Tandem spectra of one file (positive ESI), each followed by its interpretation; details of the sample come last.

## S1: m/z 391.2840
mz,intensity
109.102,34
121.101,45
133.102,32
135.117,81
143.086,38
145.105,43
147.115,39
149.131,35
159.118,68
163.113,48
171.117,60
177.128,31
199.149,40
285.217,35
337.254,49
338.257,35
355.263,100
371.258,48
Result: [M+H]+ of C24H38O4; best candidate, uncertain: 7alpha-hydroxy-3-oxo-5beta-cholan-24-oate, CC(CCC(=O)O)C1CCC2C3C(O)CC4CC(=O)CCC4(C)C3CCC12C. tR 5.0 min.
Structure candidates for C24H38O4 [M+H]+, most likely first: 7alpha-hydroxy-3-oxo-5beta-cholan-24-oate, CC(CCC(=O)O)C1CCC2C3C(O)CC4CC(=O)CCC4(C)C3CCC12C: 52%; 6beta-Hydroxy-3-oxo-5beta-cholan-24-oic Acid, CC(CCC(=O)O)C1CCC2C3CC(O)C4CC(=O)CCC4(C)C3CCC12C: 14%; 12alpha-hydroxy-3-oxo-5beta-cholan-24-oate, CC(CCC(=O)O)C1CCC2C3CCC4CC(=O)CCC4(C)C3CC(O)C12C: 6%; 1alpha-Hydroxy-3-oxo-5beta-cholan-24-oic Acid, CC(CCC(=O)O)C1CCC2C3CCC4CC(=O)CC(O)C4(C)C3CCC12C: 4%; not listed: 24%
Assigned peaks: m/z 355.263 C24H35O2+ (2 H2O lost); m/z 337.254 C24H33O+ (3 H2O lost); m/z 199.149 C15H19+ (C9H20O4 lost); m/z 177.128 C12H17O+; m/z 171.117 C13H15+; m/z 163.113 C11H15O+; m/z 159.118 C12H15+; m/z 149.131 C11H17+; m/z 143.086 C11H11+; m/z 135.117 C10H15+; m/z 133.102 C10H13+; m/z 121.101 C9H13+; m/z 109.102 C8H13+

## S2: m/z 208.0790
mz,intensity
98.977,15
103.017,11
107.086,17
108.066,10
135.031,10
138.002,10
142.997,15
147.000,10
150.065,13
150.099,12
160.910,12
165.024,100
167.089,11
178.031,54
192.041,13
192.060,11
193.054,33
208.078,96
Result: C11H14NOS+; most likely C11H13NOS as [M+H]+. No structure assigned. tR 5.5 min.
Assigned peaks: m/z 208.078 C11H14NOS+ (precursor); m/z 178.031 C9H8NOS+ (C2H6 lost); m/z 138.002 C6H4NOS+ (C5H10 lost); m/z 107.086 C8H11+ (C3H3NOS lost)

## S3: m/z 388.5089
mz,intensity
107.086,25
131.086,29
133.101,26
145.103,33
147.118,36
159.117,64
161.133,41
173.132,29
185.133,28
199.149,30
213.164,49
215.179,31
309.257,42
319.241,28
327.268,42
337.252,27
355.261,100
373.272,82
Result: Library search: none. Formula: undetermined. Low-mass fragments fit 173.132 C13H17+, 161.133 C12H17+, 159.117 C12H15+, 133.101 C10H13+, 131.086 C10H11+, 107.086 C8H11+. tR 5.7 min.

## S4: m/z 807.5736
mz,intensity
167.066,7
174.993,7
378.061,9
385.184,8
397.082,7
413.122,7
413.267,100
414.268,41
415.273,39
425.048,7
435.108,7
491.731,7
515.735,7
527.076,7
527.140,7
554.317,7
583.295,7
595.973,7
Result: Tentative composition C48H80NaO8+. tR 6.3 min.

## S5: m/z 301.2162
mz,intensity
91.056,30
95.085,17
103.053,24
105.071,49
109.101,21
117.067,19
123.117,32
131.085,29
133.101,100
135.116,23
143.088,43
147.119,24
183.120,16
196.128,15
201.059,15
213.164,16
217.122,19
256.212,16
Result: Composition C20H29O2+; not identified further. Much of the strong signal is not assigned to this ion. tR 6.3 min.

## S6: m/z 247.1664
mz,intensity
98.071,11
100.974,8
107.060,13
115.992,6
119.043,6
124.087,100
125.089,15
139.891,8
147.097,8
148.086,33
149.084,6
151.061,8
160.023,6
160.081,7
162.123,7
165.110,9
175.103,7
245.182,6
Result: Tentative composition C12H19N6+. A better scan would help confirm this. tR 8.1 min.
Assigned peaks: m/z 148.086 C8H10N3+ (C4H9N3 lost); m/z 124.087 C6H10N3+ (C6H9N3 lost); m/z 107.060 C6H7N2+ (C6H12N4 lost); m/z 98.071 C4H8N3+ (C8H11N3 lost)

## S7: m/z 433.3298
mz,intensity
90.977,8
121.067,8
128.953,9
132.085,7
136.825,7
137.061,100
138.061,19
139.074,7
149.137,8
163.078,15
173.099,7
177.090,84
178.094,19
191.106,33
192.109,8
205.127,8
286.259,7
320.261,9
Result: C27H45O4+; most likely C27H44O4 as [M+H]+. No structure assigned. tR 8.5 min.
Structure candidates for C27H44O4 [M+H]+, most likely first: Cc1cc(O)cc2c1OC(C)(CCCC(C)CCCC(C)CCCC(C)C(=O)O)CC2: 40%; not listed: 60%
Assigned peaks: m/z 191.106 C12H15O2+; m/z 177.090 C11H13O2+; m/z 137.061 C8H9O2+

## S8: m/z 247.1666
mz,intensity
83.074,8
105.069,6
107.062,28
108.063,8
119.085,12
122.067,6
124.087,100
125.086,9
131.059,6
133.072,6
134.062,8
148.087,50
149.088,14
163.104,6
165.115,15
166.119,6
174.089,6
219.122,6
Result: Tentative composition C12H19N6+. tR 9.1 min.
Assigned peaks: m/z 165.115 C8H13N4+ (C4H6N2 lost); m/z 148.087 C8H10N3+ (C4H9N3 lost); m/z 131.059 C8H7N2+ (C4H12N4 lost); m/z 124.087 C6H10N3+ (C6H9N3 lost); m/z 105.069 C8H9+ (C4H10N6 lost)

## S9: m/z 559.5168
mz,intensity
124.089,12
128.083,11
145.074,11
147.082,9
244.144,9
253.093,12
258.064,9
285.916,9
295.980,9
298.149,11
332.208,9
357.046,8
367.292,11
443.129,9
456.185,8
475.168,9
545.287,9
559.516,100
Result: Tentative composition C34H68N2NaO2+. Another ion of the same compound would help confirm this. tR 9.4 min.

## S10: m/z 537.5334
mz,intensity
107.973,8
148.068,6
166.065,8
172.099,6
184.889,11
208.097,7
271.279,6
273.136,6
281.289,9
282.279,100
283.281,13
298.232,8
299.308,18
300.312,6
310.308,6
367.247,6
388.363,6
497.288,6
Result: Tentative composition C34H69N2O2+. tR 9.4 min.
Structure candidates for C34H68N2O2 [M+H]+, most likely first: N-[2-(hexadecanoylamino)ethyl]hexadecanamide, CCCCCCCCCCCCCCCC(=O)NCCNC(=O)CCCCCCCCCCCCCCC: 34%; not listed: 66%
Assigned peaks: m/z 310.308 C20H40NO+; m/z 299.308 C18H39N2O+; m/z 282.279 C18H36NO+

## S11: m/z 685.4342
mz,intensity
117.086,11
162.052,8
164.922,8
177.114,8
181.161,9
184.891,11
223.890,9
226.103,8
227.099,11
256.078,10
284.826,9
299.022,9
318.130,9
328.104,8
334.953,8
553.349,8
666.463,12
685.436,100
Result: Composition C42H63NaO4P+; not identified further. Another ion of the same compound would help confirm this. tR 9.7 min.

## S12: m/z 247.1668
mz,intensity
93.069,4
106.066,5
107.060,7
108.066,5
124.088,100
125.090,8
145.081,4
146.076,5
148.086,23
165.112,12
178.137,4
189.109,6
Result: Tentative composition C12H19N6+. tR 9.7 min.
Assigned peaks: m/z 165.112 C8H13N4+ (C4H6N2 lost); m/z 148.086 C8H10N3+ (C4H9N3 lost); m/z 124.088 C6H10N3+ (C6H9N3 lost); m/z 107.060 C6H7N2+ (C6H12N4 lost); m/z 106.066 C7H8N+ (C5H11N5 lost); m/z 93.069 C7H9+ (C5H10N6 lost)

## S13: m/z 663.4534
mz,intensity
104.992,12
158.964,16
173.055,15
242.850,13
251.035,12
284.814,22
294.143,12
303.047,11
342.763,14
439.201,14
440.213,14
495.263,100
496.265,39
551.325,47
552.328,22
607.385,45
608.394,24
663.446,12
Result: Tentatively Tris(2,4-di-tert-butylphenyl)phosphate, CC(C)(C)c1ccc(OP(=O)(Oc2ccc(C(C)(C)C)cc2C(C)(C)C)Oc2ccc(C(C)(C)C)cc2C(C)(C)C)c(C(C)(C)C)c1 or a related isomer (C42H63O4P, [M+H]+). tR 9.7 min.

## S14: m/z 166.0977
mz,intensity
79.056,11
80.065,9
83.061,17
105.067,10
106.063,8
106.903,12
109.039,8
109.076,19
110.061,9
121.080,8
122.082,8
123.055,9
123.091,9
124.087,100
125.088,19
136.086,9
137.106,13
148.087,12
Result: C8H12N3O+; most likely C8H11N3O as [M+H]+. No structure assigned. tR 9.7 min.
Structure candidates for C8H11N3O [M+H]+, most likely first: CC(=O)Nc1cc(C)cc(N)n1 (in silico): 6%; CC(=O)Nc1ccc(C)c(N)n1 (in silico): 3%; CC(=O)Nc1nc(N)ccc1C (in silico): 3%; not listed: 88%
Assigned peaks: m/z 148.087 C8H10N3+ (H2O lost); m/z 136.086 C7H10N3+ (CH2O lost); m/z 124.087 C6H10N3+ (C2H2O lost); m/z 123.091 C7H11N2+ (HNCO lost); m/z 123.055 C6H7N2O+ (C2H5N lost); m/z 110.061 C6H8NO+ (C2H4N2 lost); m/z 109.076 C6H9N2+ (C2H3NO lost); m/z 109.039 C5H5N2O+ (C3H7N lost); m/z 83.061 C4H7N2+ (C4H5NO lost); m/z 79.056 C6H7+ (C2H5N3O lost)

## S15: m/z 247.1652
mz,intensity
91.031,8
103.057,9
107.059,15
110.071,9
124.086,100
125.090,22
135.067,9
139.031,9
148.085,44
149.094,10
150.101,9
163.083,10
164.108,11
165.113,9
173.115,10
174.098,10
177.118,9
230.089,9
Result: Composition C12H19N6+; not identified further. A better scan would help confirm this. tR 10.2 min.
Assigned peaks: m/z 165.113 C8H13N4+ (C4H6N2 lost); m/z 150.101 C8H12N3+ (C4H7N3 lost); m/z 135.067 C6H7N4+ (C6H12N2 lost); m/z 124.086 C6H10N3+ (C6H9N3 lost); m/z 110.071 C5H8N3+ (C7H11N3 lost)

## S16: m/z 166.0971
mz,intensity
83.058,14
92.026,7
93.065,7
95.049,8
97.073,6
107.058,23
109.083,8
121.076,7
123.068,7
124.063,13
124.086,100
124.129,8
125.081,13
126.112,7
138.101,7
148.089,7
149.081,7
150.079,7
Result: C8H12N3O+; most likely C8H11N3O as [M+H]+. No structure assigned. tR 10.3 min.
Structure candidates for C8H11N3O [M+H]+, most likely first: CC(=O)Nc1nc(N)ccc1C (in silico): 9%; CC(=O)Nc1ccc(C)c(N)n1 (in silico): 4%; CC(=O)Nc1cc(C)cc(N)n1 (in silico): 3%; not listed: 84%
Assigned peaks: m/z 138.101 C7H12N3+ (CO lost); m/z 124.086 C6H10N3+ (C2H2O lost); m/z 121.076 C7H9N2+ (CH3NO lost); m/z 95.049 C6H7O+ (C2H5N3 lost)

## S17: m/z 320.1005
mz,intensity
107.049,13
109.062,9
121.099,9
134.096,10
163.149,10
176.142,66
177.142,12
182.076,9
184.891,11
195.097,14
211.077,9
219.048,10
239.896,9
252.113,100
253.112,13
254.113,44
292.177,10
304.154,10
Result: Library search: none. Formula: undetermined. tR 10.3 min.

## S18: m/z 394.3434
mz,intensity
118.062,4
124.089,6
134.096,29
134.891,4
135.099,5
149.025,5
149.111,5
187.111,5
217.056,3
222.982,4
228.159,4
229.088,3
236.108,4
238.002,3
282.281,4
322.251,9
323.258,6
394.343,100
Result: Composition C28H44N+; not identified further. A better scan would help confirm this. tR 10.3 min.

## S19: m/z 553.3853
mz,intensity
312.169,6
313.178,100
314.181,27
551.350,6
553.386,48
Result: Tentative composition C30H58NaO5S+. tR 10.5 min.
Structure candidates for C30H58O5S [M+Na]+, most likely first: Didodecyl 3,3'-sulphinylbispropionate, CCCCCCCCCCCCOC(=O)CC[S+]([O-])CCC(=O)OCCCCCCCCCCCC: 37%; not listed: 63%
Assigned peaks: m/z 553.386 C30H58NaO5S+ (precursor); m/z 313.178 C15H30NaO3S+

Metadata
Listed for the study as a whole: Homo sapiens, Rattus norvegicus
Acquired on: maXis
Preparation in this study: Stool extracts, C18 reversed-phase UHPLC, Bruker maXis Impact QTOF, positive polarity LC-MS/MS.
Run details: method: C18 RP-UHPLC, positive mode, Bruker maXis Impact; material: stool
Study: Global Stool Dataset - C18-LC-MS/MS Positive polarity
Keywords: Stool
